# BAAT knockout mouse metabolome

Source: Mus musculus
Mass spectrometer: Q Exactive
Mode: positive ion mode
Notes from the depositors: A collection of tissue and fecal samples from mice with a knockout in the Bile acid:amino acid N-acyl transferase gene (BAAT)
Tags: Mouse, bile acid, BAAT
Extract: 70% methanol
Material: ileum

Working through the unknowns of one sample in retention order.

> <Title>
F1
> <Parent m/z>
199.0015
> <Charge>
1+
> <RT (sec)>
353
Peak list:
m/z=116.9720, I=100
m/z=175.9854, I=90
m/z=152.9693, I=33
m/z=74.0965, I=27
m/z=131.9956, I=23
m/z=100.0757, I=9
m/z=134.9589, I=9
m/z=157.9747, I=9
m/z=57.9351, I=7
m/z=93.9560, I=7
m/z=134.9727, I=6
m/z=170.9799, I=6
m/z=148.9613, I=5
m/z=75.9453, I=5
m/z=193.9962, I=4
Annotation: Likely inorganic or metal-containing ion. Estimated probability 0.80.

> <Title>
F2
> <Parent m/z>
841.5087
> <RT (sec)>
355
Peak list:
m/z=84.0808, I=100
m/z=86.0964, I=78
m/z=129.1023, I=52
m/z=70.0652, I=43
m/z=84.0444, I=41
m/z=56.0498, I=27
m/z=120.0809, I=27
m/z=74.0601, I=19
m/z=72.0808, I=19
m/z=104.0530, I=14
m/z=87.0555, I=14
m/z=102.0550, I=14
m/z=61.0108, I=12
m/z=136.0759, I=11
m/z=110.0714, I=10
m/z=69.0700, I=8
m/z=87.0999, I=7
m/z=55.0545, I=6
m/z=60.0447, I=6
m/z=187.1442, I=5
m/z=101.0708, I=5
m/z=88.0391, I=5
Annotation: By mass alone: 136.0759 C8H10NO+, 129.1023 C6H13N2O+, 120.0809 C8H10N+, 110.0714 C5H8N3+, 102.0550 C4H8NO2+, 101.0708 C4H9N2O+, 87.0555 C3H7N2O+, 86.0964 C5H12N+, 84.0808 C5H10N+, 84.0444 C4H6NO+, 74.0601 C3H8NO+, 72.0808 C4H10N+, 70.0652 C4H8N+, 69.0700 C5H9+, 60.0447 C2H6NO+, 56.0498 C3H6N+, 55.0545 C4H7+.

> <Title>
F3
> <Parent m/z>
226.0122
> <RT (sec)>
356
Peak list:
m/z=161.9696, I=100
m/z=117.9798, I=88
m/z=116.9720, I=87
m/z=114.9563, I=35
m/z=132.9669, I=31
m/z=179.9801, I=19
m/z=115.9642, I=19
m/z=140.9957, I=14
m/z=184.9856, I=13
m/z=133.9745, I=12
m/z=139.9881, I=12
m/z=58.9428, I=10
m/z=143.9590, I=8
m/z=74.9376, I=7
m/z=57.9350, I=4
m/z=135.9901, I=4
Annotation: Likely inorganic or metal-containing ion. Estimated probability 0.80.

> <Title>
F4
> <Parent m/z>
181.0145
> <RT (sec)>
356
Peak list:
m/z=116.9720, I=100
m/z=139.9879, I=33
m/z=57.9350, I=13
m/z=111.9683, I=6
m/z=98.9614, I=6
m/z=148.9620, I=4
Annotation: Likely inorganic or metal-containing ion. Estimated probability 0.80.

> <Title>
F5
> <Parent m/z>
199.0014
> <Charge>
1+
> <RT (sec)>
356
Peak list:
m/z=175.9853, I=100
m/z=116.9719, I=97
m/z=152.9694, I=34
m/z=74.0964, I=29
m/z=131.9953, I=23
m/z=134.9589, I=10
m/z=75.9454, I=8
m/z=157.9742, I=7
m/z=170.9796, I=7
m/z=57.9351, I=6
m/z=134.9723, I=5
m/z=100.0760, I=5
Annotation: Likely inorganic or metal-containing ion. Estimated probability 0.80.

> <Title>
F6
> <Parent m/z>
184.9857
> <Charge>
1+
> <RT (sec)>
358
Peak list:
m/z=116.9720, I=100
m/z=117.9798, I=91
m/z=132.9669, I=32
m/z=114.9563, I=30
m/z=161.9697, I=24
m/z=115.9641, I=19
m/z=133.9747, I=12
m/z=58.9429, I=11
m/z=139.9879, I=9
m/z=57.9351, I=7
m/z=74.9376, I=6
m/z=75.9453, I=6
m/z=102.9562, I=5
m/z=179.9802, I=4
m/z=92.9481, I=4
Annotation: Likely inorganic or metal-containing ion. Estimated probability 0.80.

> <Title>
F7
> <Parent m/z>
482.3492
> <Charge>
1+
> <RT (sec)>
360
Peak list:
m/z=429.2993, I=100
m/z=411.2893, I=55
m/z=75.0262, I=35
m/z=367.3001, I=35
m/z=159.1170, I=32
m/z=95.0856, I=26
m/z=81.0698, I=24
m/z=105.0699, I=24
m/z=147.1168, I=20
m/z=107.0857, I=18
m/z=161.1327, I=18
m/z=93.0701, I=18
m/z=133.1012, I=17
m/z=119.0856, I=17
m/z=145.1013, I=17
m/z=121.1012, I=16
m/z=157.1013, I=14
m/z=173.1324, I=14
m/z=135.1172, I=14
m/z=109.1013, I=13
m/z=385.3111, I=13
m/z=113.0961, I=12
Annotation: Best ion formula, uncertain: C27H48NO6+. A better scan would help confirm this. Estimated probability 0.68.
Fragment ions: 429.2993: C27H41O4+ loss of 2 H2O + NH3 | 411.2893: C27H39O3+ loss of H9NO3 | 385.3111: C26H41O2+ loss of CH7NO4 | 367.3001: C26H39O+ loss of CH9NO5 | 173.1324: C13H17+ | 161.1327: C12H17+ | 159.1170: C12H15+ | 157.1013: C12H13+ | 147.1168: C11H15+ | 145.1013: C11H13+ | 135.1172: C10H15+ | 133.1012: C10H13+ | 121.1012: C9H13+ | 119.0856: C9H11+ | 113.0961: C7H13O+ | 109.1013: C8H13+ | 107.0857: C8H11+ | 105.0699: C8H9+ | 95.0856: C7H11+ | 93.0701: C7H9+ | 81.0698: C6H9+
Ranked candidates for C27H44O6 [M+NH4]+: CC(C(=O)O)C(=O)CCC(C)C1CCC2C3C(O)CC4CC(O)CCC4(C)C3CC(O)C12C (in silico): 7% | CC(CC=CC(CO)C(=O)O)C1CCC2C3C(O)CC4CC(O)CCC4(C)C3CC(O)C12C: 4% | other: 89%

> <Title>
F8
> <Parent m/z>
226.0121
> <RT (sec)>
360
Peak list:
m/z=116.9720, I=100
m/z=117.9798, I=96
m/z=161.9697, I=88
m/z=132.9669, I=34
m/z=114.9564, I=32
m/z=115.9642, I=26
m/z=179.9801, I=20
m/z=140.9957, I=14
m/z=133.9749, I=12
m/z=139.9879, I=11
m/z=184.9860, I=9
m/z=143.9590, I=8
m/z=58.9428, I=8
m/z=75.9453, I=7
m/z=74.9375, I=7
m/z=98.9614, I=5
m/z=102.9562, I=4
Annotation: Likely inorganic or metal-containing ion. Estimated probability 0.80.

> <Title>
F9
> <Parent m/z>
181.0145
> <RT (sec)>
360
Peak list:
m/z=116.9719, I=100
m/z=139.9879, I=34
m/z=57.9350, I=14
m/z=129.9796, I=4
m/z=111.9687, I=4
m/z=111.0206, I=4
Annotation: Likely inorganic or metal-containing ion. Estimated probability 0.80.

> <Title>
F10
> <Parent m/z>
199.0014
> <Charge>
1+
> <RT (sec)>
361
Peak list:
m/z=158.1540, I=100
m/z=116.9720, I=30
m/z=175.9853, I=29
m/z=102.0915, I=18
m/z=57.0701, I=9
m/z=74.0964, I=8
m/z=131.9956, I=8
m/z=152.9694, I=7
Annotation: Likely inorganic or metal-containing ion. A better scan would help confirm this. Estimated probability 0.78.

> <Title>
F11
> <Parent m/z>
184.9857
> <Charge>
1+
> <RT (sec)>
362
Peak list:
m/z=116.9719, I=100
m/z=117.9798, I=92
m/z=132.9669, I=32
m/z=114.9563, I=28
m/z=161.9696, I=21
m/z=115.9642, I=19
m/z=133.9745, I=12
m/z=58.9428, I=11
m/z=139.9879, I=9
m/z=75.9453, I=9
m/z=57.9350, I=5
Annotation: Likely inorganic or metal-containing ion. Estimated probability 0.80.

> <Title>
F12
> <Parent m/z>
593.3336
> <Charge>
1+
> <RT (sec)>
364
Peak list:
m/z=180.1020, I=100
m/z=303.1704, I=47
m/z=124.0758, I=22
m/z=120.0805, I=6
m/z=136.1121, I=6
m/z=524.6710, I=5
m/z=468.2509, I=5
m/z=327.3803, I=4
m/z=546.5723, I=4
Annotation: [M+H]+ of C33H44N4O6; best candidate, uncertain: Urobilinogen, CCC1=C(C)C(Cc2[nH]c(Cc3[nH]c(CC4NC(=O)C(C)=C4CC)c(C)c3CCC(=O)O)c(CCC(=O)O)c2C)NC1=O. Estimated probability 0.69.
Fragment ions: 303.1704: C17H23N2O3+ | 180.1020: C10H14NO2+ | 136.1121: C9H14N+ | 124.0758: C7H10NO+ | 120.0805: C8H10N+
Ranked candidates for C33H44N4O6 [M+H]+: Urobilinogen, CCC1=C(C)C(Cc2[nH]c(Cc3[nH]c(CC4NC(=O)C(C)=C4CC)c(C)c3CCC(=O)O)c(CCC(=O)O)c2C)NC1=O: 69% | CCC1=C(C)C(Cc2[nH]c(Cc3[nH]c(CC4NC(=O)C(CC)=C4C)c(C)c3CCC(=O)O)c(CCC(=O)O)c2C)NC1=O: 6% | other: 25%

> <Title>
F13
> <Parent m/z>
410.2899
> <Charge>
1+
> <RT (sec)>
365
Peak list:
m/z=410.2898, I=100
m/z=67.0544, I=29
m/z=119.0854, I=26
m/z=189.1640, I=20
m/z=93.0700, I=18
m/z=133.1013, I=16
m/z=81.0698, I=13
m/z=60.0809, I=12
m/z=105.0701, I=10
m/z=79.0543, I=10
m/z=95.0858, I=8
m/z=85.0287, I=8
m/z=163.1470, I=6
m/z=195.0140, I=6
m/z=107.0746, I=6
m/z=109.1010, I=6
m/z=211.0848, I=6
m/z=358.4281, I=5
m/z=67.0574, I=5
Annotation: Likely formula C23H39NO5 ([M+H]+, ion C23H40NO5+). Estimated probability 0.75.
Fragment ions: 410.2898: precursor | 211.0848: C10H13NO4+• | 189.1640: C14H21+ | 133.1013: C10H13+ | 119.0854: C9H11+ | 109.1010: C8H13+ | 105.0701: C8H9+ | 95.0858: C7H11+ | 93.0700: C7H9+ | 85.0287: C4H5O2+ | 81.0698: C6H9+ | 79.0543: C6H7+ | 67.0544: C5H7+ | 60.0809: C3H10N+

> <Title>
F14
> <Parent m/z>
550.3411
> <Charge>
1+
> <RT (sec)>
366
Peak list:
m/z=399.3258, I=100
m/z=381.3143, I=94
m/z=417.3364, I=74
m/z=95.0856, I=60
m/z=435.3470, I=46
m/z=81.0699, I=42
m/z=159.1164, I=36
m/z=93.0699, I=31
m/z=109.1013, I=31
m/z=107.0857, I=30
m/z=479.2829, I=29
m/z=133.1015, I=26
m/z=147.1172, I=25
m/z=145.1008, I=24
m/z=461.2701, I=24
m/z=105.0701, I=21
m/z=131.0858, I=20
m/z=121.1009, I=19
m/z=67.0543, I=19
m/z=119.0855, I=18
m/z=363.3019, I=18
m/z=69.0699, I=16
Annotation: The ion is C27H52NO8S+. Estimated probability 0.99.
Fragment ions: 479.2829: C27H43O5S+ loss of H9NO3 | 159.1164: C12H15+ | 147.1172: C11H15+ | 145.1008: C11H13+ | 133.1015: C10H13+ | 131.0858: C10H11+ | 121.1009: C9H13+ | 119.0855: C9H11+ | 109.1013: C8H13+ | 107.0857: C8H11+ | 105.0701: C8H9+ | 95.0856: C7H11+ | 93.0699: C7H9+ | 81.0699: C6H9+ | 69.0699: C5H9+ | 67.0543: C5H7+

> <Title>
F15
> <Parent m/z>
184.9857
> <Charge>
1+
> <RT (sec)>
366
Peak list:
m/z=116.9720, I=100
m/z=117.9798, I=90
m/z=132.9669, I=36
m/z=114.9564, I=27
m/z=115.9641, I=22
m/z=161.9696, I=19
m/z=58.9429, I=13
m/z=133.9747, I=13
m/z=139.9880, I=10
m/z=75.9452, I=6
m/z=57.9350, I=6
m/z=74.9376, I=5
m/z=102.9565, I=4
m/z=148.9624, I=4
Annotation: Likely inorganic or metal-containing ion. Estimated probability 0.80.

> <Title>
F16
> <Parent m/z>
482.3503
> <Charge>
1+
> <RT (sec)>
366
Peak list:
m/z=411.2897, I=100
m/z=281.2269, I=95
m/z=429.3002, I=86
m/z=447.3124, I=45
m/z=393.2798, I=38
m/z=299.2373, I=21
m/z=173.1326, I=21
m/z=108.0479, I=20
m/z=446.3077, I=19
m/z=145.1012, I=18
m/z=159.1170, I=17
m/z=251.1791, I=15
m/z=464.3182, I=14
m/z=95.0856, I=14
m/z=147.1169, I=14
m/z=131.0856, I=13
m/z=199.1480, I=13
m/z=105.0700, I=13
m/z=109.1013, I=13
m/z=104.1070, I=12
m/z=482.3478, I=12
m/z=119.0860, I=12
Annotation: Mass differences fit H2O + NH3 to 447.3124. By mass alone: 173.1326 C13H17+, 159.1170 C12H15+, 147.1169 C11H15+, 145.1012 C11H13+, 131.0856 C10H11+, 119.0860 C9H11+, 109.1013 C8H13+, 105.0700 C8H9+, 104.1070 C5H14NO+, 95.0856 C7H11+.

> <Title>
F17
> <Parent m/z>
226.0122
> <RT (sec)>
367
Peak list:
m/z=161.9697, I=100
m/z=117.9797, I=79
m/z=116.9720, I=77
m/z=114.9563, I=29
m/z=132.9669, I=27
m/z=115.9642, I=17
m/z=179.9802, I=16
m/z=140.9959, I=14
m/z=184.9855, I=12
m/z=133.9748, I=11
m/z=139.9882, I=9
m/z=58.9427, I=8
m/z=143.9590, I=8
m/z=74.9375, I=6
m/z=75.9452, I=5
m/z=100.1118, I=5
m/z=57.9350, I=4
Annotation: Likely inorganic or metal-containing ion. Estimated probability 0.80.

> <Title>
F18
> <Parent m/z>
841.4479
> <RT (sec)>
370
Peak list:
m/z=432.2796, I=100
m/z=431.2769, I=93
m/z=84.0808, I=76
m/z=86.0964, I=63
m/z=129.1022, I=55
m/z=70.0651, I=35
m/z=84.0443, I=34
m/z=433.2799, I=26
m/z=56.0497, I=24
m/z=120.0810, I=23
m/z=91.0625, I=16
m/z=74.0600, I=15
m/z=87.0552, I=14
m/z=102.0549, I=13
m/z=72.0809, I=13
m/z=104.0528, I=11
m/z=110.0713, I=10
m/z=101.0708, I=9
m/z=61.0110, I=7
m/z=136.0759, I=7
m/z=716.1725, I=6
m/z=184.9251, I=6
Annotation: By mass alone: 136.0759 C8H10NO+, 129.1022 C6H13N2O+, 120.0810 C8H10N+, 110.0713 C5H8N3+, 102.0549 C4H8NO2+, 101.0708 C4H9N2O+, 87.0552 C3H7N2O+, 86.0964 C5H12N+, 84.0808 C5H10N+, 84.0443 C4H6NO+, 74.0600 C3H8NO+, 72.0809 C4H10N+, 70.0651 C4H8N+, 56.0497 C3H6N+.

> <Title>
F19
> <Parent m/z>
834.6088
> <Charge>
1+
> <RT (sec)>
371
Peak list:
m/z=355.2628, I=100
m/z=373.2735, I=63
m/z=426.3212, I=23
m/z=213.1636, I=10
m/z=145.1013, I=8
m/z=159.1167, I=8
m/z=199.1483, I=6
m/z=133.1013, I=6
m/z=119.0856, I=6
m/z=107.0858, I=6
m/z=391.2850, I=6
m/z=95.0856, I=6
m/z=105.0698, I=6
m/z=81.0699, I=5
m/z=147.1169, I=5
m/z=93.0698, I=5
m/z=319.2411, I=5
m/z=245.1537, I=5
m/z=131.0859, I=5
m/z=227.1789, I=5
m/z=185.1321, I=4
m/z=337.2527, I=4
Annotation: [2M+NH4]+ of C24H40O5; best candidate, uncertain: cholic acid, CC(CCC(=O)O)C1CCC2C3C(O)CC4CC(O)CCC4(C)C3CC(O)C12C. Another ion of the same compound would help confirm this. Estimated probability 0.53.
Fragment ions: 426.3212: C24H44NO5+ | 391.2850: C24H39O4+ | 373.2735: C24H37O3+ | 355.2628: C24H35O2+ | 337.2527: C24H33O+ | 319.2411: C24H31+ | 245.1537: C16H21O2+ | 227.1789: C17H23+ | 213.1636: C16H21+ | 199.1483: C15H19+ | 185.1321: C14H17+ | 159.1167: C12H15+ | 147.1169: C11H15+ | 145.1013: C11H13+ | 133.1013: C10H13+ | 131.0859: C10H11+ | 119.0856: C9H11+ | 107.0858: C8H11+ | 105.0698: C8H9+ | 95.0856: C7H11+ | 93.0698: C7H9+ | 81.0699: C6H9+

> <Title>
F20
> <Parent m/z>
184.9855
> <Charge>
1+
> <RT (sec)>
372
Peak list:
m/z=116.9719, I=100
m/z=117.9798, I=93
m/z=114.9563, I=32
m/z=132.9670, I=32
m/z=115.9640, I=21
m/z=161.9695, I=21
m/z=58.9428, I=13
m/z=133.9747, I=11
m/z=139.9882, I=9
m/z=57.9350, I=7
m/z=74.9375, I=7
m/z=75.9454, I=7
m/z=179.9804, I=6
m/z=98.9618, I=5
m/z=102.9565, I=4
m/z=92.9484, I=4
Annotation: Likely inorganic or metal-containing ion. Estimated probability 0.80.

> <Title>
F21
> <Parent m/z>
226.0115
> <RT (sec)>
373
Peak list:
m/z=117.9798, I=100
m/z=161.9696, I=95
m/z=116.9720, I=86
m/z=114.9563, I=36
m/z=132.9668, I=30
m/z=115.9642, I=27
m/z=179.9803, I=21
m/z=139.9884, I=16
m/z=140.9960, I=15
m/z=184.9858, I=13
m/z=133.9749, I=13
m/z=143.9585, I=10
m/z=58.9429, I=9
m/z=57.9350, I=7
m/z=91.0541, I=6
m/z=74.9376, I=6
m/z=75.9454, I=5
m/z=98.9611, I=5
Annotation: Likely inorganic or metal-containing ion. Estimated probability 0.80.

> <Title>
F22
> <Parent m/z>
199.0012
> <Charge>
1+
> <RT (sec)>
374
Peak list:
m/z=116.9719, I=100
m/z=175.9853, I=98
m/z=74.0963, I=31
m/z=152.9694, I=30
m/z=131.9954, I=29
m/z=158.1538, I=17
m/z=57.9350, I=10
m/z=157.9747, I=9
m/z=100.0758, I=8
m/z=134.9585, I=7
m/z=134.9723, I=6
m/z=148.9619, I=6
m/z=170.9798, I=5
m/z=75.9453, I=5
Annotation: Likely inorganic or metal-containing ion. Estimated probability 0.80.
